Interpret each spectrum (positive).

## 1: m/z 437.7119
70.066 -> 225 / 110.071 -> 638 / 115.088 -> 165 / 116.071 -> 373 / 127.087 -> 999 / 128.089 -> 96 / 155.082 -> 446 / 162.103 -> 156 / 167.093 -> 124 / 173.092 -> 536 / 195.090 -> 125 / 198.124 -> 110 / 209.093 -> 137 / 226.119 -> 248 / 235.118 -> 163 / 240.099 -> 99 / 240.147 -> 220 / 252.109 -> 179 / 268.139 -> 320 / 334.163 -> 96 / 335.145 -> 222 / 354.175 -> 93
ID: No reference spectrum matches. No confident formula. Fragments with one fitting formula: 116.071 C5H10NO2+, 115.088 C5H11N2O+, 70.066 C4H8N+. Retention 66 s.

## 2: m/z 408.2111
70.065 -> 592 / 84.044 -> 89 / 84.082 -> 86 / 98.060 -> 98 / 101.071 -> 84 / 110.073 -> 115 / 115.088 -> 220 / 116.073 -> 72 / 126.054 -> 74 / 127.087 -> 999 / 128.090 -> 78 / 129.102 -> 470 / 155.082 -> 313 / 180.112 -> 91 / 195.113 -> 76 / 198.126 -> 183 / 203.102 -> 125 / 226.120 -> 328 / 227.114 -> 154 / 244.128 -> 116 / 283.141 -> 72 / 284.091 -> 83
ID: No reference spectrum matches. No confident formula. Fragments with one fitting formula: 115.088 C5H11N2O+, 101.071 C4H9N2O+, 84.082 C5H10N+, 70.065 C4H8N+. Retention 67 s.

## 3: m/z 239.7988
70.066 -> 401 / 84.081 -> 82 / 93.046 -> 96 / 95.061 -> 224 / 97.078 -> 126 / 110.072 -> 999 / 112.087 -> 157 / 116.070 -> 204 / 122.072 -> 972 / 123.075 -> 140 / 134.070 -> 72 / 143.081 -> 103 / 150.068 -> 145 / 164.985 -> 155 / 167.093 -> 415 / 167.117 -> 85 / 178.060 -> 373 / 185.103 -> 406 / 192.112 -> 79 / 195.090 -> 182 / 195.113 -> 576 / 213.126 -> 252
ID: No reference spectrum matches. No confident formula. Retention 69 s.

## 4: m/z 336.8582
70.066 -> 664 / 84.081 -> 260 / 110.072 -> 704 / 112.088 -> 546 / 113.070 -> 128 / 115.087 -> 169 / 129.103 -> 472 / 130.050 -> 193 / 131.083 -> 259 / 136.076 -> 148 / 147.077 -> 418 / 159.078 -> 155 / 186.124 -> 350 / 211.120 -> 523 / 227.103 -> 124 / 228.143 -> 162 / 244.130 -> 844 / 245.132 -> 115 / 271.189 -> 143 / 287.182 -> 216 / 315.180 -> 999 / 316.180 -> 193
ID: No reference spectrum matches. No confident formula. Fragments with one fitting formula: 115.087 C5H11N2O+, 84.081 C5H10N+, 70.066 C4H8N+. Retention 70 s.

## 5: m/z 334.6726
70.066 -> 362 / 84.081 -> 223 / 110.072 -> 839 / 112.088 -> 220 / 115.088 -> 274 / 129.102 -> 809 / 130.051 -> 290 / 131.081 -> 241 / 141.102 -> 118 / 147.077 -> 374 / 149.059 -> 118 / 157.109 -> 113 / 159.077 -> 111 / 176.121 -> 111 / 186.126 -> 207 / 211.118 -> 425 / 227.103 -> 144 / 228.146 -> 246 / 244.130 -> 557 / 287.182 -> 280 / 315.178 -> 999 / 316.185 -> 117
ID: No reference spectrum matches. No confident formula. Fragments with one fitting formula: 115.088 C5H11N2O+, 84.081 C5H10N+, 70.066 C4H8N+. Retention 71 s.

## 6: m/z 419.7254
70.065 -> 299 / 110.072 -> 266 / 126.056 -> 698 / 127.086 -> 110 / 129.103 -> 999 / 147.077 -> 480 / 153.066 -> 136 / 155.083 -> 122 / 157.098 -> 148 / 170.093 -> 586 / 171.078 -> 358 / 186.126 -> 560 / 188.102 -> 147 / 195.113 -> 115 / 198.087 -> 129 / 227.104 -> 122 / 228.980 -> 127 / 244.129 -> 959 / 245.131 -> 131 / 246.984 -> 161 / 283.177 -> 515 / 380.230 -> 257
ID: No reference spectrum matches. No confident formula. Fragments with one fitting formula: 70.065 C4H8N+. Retention 72 s.

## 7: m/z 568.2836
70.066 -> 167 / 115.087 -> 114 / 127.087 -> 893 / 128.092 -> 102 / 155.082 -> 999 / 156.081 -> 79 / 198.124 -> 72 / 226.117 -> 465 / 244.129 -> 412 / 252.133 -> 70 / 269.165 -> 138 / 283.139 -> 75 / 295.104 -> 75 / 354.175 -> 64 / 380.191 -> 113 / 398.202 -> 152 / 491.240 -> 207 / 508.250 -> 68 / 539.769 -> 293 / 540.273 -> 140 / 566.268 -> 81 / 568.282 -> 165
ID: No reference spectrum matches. No confident formula. Fragments with one fitting formula: 115.087 C5H11N2O+, 70.066 C4H8N+. Retention 72 s.

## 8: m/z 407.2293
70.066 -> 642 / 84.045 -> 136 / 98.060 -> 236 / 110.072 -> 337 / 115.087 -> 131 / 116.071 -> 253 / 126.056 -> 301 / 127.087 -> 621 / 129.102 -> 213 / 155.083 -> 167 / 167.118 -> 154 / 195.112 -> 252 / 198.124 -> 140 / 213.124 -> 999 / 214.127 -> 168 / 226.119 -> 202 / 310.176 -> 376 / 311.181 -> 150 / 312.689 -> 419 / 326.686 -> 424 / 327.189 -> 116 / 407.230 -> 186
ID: Ion C20H31N4O5+, likely [M+H]+ of C20H30N4O5; structure open. This scan alone may not settle the call. Estimated probability 0.85. Retention 73 s.
Peak assignments: 407.230: C20H31N4O5+ (precursor) | 310.176: C15H24N3O4+ (loss of C5H7NO) | 226.119: C10H16N3O3+ (loss of C10H15NO2) | 213.124: C10H17N2O3+ (loss of C10H14N2O2) | 198.124: C9H16N3O2+ | 195.112: C10H15N2O2+ | 167.118: C9H15N2O+ | 155.083: C7H11N2O2+ | 129.102: C6H13N2O+ | 127.087: C6H11N2O+ | 126.056: C6H8NO2+ | 116.071: C5H10NO2+ | 115.087: C5H11N2O+ | 110.072: C5H8N3+ | 98.060: C5H8NO+ | 84.045: C4H6NO+ | 70.066: C4H8N+
Candidates for C20H30N4O5 [M+H]+, with the chance of each: 0.16 O=C(O)C1CCCN1C(=O)C1CCCN1C(=O)C1CCCN1C(=O)C1CCCN1 (in silico) | 0.05 O=C(OC(=O)C1CCCN1C(=O)C1CCCN1)C1CCCN1C(=O)C1CCCN1 | 0.79 not listed

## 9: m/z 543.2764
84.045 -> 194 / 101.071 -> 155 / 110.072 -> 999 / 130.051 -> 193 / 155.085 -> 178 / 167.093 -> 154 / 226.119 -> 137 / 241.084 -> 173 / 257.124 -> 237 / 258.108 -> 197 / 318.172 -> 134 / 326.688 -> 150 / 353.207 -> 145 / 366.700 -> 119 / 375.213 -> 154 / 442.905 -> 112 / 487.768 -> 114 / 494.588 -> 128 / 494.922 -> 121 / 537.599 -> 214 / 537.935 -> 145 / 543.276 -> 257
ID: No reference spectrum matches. No confident formula. Fragments with one fitting formula: 101.071 C4H9N2O+. Retention 75 s.

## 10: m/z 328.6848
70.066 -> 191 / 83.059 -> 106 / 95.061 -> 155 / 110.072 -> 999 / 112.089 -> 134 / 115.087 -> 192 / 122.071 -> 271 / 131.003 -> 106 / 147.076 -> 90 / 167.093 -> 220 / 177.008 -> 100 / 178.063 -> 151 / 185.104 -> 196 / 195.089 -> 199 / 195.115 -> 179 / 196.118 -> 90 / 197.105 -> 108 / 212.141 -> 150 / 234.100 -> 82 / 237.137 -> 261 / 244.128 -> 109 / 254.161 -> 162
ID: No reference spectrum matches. No confident formula. Fragments with one fitting formula: 115.087 C5H11N2O+, 70.066 C4H8N+. Retention 75 s.

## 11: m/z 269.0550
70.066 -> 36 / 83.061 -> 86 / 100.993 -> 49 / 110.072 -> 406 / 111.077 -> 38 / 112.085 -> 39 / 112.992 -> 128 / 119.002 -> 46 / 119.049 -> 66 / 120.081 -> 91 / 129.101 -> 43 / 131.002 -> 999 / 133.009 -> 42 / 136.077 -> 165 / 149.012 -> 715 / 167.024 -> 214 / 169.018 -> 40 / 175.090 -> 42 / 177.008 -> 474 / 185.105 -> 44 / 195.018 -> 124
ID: Likely metal adduct ion. Estimated probability 0.70. Retention 76 s.

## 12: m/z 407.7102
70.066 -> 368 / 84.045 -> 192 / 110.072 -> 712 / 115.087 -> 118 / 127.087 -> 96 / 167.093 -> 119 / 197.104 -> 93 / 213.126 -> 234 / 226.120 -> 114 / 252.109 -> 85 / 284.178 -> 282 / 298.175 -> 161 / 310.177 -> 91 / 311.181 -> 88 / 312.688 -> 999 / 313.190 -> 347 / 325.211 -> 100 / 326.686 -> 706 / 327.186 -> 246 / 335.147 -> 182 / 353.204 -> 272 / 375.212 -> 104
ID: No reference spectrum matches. No confident formula. Fragments with one fitting formula: 115.087 C5H11N2O+, 70.066 C4H8N+. Retention 77 s.

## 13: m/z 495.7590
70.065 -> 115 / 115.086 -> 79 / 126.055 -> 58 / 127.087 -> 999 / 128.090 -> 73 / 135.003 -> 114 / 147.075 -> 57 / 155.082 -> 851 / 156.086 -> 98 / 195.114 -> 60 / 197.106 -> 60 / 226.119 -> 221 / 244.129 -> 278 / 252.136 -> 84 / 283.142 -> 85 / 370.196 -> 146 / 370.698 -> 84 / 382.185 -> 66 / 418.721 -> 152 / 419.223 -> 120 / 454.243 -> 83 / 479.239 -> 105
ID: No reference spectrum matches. No confident formula. Fragments with one fitting formula: 115.086 C5H11N2O+, 70.065 C4H8N+. Retention 81 s.

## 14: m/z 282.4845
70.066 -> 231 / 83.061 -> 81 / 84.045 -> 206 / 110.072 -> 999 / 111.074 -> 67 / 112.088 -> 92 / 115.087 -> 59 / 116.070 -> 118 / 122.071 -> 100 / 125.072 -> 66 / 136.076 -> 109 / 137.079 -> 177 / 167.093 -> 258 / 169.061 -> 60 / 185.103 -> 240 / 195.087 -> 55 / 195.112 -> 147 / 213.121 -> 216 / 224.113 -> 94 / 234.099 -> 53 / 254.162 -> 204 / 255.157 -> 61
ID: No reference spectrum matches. No confident formula. Fragments with one fitting formula: 70.066 C4H8N+. Retention 81 s.

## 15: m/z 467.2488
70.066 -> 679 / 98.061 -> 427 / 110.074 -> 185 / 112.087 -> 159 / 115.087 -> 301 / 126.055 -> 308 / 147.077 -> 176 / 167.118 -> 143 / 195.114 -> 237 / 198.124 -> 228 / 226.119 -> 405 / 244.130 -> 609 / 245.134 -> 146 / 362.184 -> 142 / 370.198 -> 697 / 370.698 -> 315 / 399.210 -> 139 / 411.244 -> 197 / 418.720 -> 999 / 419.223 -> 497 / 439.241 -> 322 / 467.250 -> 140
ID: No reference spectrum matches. No confident formula. Fragments with one fitting formula: 115.087 C5H11N2O+, 70.066 C4H8N+. Retention 82 s.

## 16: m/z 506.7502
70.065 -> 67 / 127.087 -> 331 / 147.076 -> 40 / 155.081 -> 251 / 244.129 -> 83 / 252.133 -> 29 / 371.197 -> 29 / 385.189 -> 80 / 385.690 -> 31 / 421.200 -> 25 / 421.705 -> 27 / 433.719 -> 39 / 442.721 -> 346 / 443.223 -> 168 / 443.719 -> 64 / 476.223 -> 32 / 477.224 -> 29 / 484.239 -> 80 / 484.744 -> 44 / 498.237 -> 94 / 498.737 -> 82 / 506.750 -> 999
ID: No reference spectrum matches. No confident formula. Fragments with one fitting formula: 147.076 C5H11N2O3+, 70.065 C4H8N+. Retention 87 s.

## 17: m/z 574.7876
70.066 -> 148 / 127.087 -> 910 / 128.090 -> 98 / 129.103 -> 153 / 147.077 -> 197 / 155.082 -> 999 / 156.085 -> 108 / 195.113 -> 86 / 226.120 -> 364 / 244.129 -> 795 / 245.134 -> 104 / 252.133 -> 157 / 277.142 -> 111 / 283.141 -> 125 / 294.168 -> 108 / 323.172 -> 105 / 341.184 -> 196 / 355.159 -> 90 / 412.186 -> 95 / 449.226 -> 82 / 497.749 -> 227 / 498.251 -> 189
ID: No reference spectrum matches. No confident formula. Fragments with one fitting formula: 70.066 C4H8N+. Retention 87 s.

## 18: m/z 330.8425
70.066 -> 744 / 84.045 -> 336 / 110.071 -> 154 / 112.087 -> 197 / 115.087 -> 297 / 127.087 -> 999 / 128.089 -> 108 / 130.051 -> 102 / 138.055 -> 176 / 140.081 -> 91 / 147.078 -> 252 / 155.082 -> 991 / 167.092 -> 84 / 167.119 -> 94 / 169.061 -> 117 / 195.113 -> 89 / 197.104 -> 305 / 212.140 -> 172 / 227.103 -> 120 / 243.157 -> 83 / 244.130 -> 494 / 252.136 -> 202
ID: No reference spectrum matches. No confident formula. Fragments with one fitting formula: 115.087 C5H11N2O+, 84.045 C4H6NO+, 70.066 C4H8N+. Retention 88 s.

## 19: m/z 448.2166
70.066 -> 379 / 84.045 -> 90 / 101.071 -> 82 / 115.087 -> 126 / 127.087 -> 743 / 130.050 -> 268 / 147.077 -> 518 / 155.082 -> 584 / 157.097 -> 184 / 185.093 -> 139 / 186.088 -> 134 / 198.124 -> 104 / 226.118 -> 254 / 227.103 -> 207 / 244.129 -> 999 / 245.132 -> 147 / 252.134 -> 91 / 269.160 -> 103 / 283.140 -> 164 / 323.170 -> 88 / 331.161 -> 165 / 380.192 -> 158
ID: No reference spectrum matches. Formula candidates: C19H34N3O7S+ 0.11. Fragments with one fitting formula: 115.087 C5H11N2O+, 101.071 C4H9N2O+, 70.066 C4H8N+. Retention 95 s.

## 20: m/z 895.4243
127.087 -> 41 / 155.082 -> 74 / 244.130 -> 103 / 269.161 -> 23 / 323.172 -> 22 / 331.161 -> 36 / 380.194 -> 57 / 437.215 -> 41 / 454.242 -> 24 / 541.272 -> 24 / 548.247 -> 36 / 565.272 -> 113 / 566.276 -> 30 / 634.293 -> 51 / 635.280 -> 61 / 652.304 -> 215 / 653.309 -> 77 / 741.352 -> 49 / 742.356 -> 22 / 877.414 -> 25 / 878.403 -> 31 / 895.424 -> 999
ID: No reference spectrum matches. No confident formula. Mass differences fit NH3 to 878.403, H2O to 877.414. Retention 95 s.

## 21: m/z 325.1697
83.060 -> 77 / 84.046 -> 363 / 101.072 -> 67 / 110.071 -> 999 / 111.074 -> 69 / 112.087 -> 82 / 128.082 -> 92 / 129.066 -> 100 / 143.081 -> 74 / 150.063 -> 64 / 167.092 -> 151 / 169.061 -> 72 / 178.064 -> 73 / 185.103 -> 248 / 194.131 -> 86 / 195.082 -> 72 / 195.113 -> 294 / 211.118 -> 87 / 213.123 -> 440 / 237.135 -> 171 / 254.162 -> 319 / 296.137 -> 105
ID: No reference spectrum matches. No confident formula. Fragments with one fitting formula: 101.072 C4H9N2O+, 84.046 C4H6NO+. Retention 96 s.

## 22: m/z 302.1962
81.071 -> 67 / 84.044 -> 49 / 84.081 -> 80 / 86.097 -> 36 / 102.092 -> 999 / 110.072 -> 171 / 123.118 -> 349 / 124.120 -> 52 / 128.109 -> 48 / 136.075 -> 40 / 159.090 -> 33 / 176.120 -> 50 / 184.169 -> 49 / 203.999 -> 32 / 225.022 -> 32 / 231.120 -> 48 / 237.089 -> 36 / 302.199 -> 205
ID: Tentatively CC1(C)CC(OC(=O)CCC(=O)O)CC(C)(C)N1CCO (C15H27NO5, [M+H]+). Estimated probability 0.63. Retention 98 s.
Peak assignments: 302.199: C15H28NO5+ (precursor) | 184.169: C11H22NO+ (loss of C4H6O4) | 128.109: C7H14NO+ (loss of C8H14O4) | 123.118: C9H15+ (loss of C6H13NO5) | 102.092: C5H12NO+ | 84.081: C5H10N+ | 84.044: C4H6NO+ | 81.071: C6H9+
Candidates for C15H27NO5 [M+H]+, with the chance of each: 0.63 CC1(C)CC(OC(=O)CCC(=O)O)CC(C)(C)N1CCO | 0.05 CC1(C)CC(O)CC(C)(C)N1CCOC(=O)CCC(=O)O | 0.04 CCON1C(C)(C)CC(OC(=O)CCC(=O)O)CC1(C)C | 0.03 CC(O)N1C(C)(C)CC(OC(=O)CCC(=O)O)CC1(C)C | 0.25 not listed

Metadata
Species: Homo sapiens
Acquired on: maXis
Time: time point 7
Material: saliva
Extract: methanol
Title: SEED - Saliva Metabolomics
MassIVE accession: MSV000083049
